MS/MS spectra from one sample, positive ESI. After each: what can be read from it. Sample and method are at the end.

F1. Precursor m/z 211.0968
77.039	4%
84.962	6%
95.051	12% C6H7O+
105.035	100% C7H5O+ benzoyl
106.036	7%
149.060	50% C9H9O2+ (C2H6O2 lost)
150.063	3%
ID: Likely 2-(2-Hydroxyethoxy)ethyl benzoate, O=C(OCCOCCO)c1ccccc1 (C11H14O4, [M+H]+). Class: Benzene and substituted derivatives. tR 2 s.
Candidates for C11H14O4 [M+H]+, with the chance of each: 75% 2-(2-Hydroxyethoxy)ethyl benzoate, O=C(OCCOCCO)c1ccccc1; 25% other

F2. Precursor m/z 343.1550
105.034	100% C7H5O+
106.038	4%
163.075	94% C10H11O2+
164.080	11%
197.013	4%
215.021	5%
285.060	3%
ID: [M+H]+ of C20H22O5; best candidate, uncertain: Di(propylene glycol) dibenzoate, CC(COCC(C)OC(=O)c1ccccc1)OC(=O)c1ccccc1. Class: Benzene and substituted derivatives. tR 6 s.
Candidates for C20H22O5 [M+H]+, with the chance of each: 61% Di(propylene glycol) dibenzoate, CC(COCC(C)OC(=O)c1ccccc1)OC(=O)c1ccccc1; 11% 2-(2-benzoyloxypropoxy)propyl benzoate, CC(COC(=O)c1ccccc1)OCC(C)OC(=O)c1ccccc1; 10% 3-(3-benzoyloxypropoxy)propyl benzoate, O=C(OCCCOCCCOC(=O)c1ccccc1)c1ccccc1; 9% 2-(1-benzoyloxypropan-2-yloxy)propyl benzoate, CC(COC(=O)c1ccccc1)OC(C)COC(=O)c1ccccc1; 9% other

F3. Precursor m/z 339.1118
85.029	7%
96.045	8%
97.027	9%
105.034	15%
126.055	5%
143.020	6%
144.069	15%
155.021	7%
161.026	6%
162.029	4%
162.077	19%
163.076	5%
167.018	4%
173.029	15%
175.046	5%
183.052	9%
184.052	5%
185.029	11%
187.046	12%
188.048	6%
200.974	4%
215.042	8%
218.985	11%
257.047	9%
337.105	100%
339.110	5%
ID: [M+Na]+ of C18H18O5; best candidate, uncertain: Diethylene glycol dibenzoate, O=C(OCCOCCOC(=O)c1ccccc1)c1ccccc1. What was isolated is the M+2 isotope of that ion. tR 13 s.

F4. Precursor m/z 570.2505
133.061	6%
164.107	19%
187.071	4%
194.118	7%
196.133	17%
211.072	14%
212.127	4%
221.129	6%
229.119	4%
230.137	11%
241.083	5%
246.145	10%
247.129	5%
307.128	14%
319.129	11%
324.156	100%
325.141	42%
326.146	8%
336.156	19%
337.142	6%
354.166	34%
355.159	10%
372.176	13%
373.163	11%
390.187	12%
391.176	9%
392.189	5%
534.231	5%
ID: Losses from the precursor: C6H12O6 to 390.187. Formula candidates: C26H40N3O9S+ (score 0.31, explains 100%). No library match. tR 21 s.

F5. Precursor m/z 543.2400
86.098	4% C5H12N+
160.061	5% C6H10NO4+
164.107	14% C10H14NO+
184.061	7% C8H10NO4+
196.134	15% C11H18NO2+
203.115	3%
212.128	4% C11H18NO3+
219.133	14% C9H19N2O4+
221.096	4%
230.139	10% C11H20NO4+
279.133	3%
297.145	100% C14H21N2O5+
298.148	16%
299.106	16%
299.153	3%
309.144	7%
327.156	19%
328.158	4%
329.117	7%
337.105	5%
345.166	25% C15H25N2O7+
346.168	5%
347.128	6%
363.177	15% C15H27N2O8+
365.139	4%
392.189	3%
507.219	6% C21H35N2O12+ (2 H2O lost)
525.226	4%
ID: Tentative composition C21H39N2O14+. tR 23 s.

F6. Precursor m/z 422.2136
86.097	14% C5H12N+
128.107	9% C7H14NO+
130.050	11% C5H8NO3+
148.060	14% C5H10NO4+
164.107	49% C10H14NO+
168.102	8% C9H14NO2+
178.122	7%
194.118	19% C11H16NO2+
196.134	29% C11H18NO2+
202.071	8% C8H12NO5+
212.128	44%
225.086	8%
226.071	14%
230.139	100% C11H20NO4+
231.142	11%
248.149	8% C11H22NO5+
261.145	13% C11H21N2O5+
274.092	7%
321.143	10%
338.171	25%
339.155	91%
340.158	20%
351.156	7% C17H23N2O6+ (H9NO3 lost)
368.181	10%
369.166	21% C17H25N2O7+ (2 H2O + NH3 lost)
386.191	8% C17H28N3O7+ (2 H2O lost)
387.176	42% C17H27N2O8+ (H2O + NH3 lost)
405.186	9% C17H29N2O9+ (NH3 lost)
ID: Likely formula C17H31N3O9 ([M+H]+, ion C17H32N3O9+). tR 24 s.

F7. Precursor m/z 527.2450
86.098	5% C5H12N+
144.065	2%
158.082	2%
164.107	16% C10H14NO+
168.066	8% C8H10NO3+
187.120	2%
194.117	4%
196.133	20% C11H18NO2+
197.136	3%
203.140	15% C9H19N2O3+
212.128	5% C11H18NO3+
216.087	2%
230.139	13% C11H20NO4+
231.142	2%
234.097	3%
281.150	100% C14H21N2O4+
282.154	17%
283.162	3%
293.150	6%
311.160	21%
312.163	4%
329.171	24% C15H25N2O6+
330.174	5%
347.181	21% C15H27N2O7+
348.184	3%
392.193	4%
491.224	7% C21H35N2O11+ (2 H2O lost)
509.234	4%
ID: Likely formula C21H38N2O13 ([M+H]+, ion C21H39N2O13+). This scan alone may not settle the call. tR 26 s.

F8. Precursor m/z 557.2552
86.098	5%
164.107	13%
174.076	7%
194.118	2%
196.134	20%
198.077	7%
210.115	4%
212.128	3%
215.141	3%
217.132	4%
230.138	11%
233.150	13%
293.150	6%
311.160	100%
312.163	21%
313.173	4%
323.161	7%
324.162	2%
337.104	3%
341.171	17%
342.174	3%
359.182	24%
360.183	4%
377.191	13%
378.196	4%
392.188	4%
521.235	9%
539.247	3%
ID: Losses from the precursor: C6H12O6 to 377.191, C12H20O10 to 233.150. No formula scored well. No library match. tR 26 s.

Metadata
Sample origin: Homo sapiens
Instrument: maXis
Preparation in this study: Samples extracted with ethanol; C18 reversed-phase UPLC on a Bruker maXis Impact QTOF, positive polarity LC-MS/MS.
Material: feces
Method: C18 RP-UPLC maXis Impact positive mode
Clinical group: healthy late preterm infant
Repository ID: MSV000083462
